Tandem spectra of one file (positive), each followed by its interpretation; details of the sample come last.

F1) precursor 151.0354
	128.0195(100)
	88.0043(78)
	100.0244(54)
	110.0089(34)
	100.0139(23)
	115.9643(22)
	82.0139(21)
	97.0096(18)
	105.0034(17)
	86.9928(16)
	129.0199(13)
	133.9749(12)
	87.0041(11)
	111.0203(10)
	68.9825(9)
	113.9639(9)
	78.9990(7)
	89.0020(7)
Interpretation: Likely magnesium adduct ion: MgC5H7N2O2+. A better scan would help confirm this. Confidence 0.77. Retention 8.4 min.

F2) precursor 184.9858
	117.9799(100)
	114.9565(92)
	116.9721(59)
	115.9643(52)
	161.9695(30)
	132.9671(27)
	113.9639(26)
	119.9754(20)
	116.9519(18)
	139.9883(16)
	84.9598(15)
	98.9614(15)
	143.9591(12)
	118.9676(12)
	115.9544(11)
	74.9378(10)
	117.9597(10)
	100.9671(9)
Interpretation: Likely inorganic or metal-containing ion. Confidence 0.80. Retention 8.4 min.

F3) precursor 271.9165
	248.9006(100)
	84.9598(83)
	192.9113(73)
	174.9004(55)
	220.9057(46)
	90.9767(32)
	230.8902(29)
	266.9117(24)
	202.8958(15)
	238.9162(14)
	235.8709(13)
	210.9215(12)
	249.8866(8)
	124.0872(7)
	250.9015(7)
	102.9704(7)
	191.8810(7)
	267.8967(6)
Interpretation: Likely inorganic or metal-containing ion. Confidence 0.80. Retention 8.4 min.

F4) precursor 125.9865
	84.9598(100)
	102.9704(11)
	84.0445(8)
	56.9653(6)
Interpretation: Likely calcium adduct ion: CaC3H4NO2+. Confidence 0.65. Retention 8.4 min.

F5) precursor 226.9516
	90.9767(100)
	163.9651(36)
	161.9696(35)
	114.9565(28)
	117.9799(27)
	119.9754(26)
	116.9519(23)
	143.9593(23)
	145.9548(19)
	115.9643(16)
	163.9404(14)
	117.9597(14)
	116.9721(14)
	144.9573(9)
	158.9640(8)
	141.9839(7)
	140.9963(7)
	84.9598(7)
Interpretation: Likely inorganic or metal-containing ion. Confidence 0.80. Retention 8.4 min.

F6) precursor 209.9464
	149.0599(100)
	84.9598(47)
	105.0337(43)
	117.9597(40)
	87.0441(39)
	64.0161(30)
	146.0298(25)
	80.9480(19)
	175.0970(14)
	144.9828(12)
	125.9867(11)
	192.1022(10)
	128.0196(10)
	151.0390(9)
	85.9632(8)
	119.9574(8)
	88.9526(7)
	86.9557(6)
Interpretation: Likely inorganic or metal-containing ion. A better scan would help confirm this. Confidence 0.78. Retention 8.4 min.

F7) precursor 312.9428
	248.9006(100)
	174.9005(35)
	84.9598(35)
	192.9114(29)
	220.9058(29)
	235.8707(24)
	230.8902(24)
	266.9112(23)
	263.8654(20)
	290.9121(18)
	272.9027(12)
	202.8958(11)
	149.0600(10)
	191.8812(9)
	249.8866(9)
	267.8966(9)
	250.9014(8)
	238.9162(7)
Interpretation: Likely inorganic or metal-containing ion. Confidence 0.80. Retention 8.4 min.

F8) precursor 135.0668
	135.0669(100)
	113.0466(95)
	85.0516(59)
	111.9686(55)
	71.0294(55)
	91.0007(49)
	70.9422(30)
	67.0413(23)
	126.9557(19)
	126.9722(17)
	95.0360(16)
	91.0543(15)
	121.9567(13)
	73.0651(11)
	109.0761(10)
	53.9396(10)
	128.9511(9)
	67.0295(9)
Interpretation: Best ion formula, uncertain: C6H7N4+. The call may need more than this one scan. Some main peaks are unassigned, so the spectrum may be mixed. Retention 8.4 min.

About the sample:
Source: Homo sapiens
Acquired on: Q Exactive
Study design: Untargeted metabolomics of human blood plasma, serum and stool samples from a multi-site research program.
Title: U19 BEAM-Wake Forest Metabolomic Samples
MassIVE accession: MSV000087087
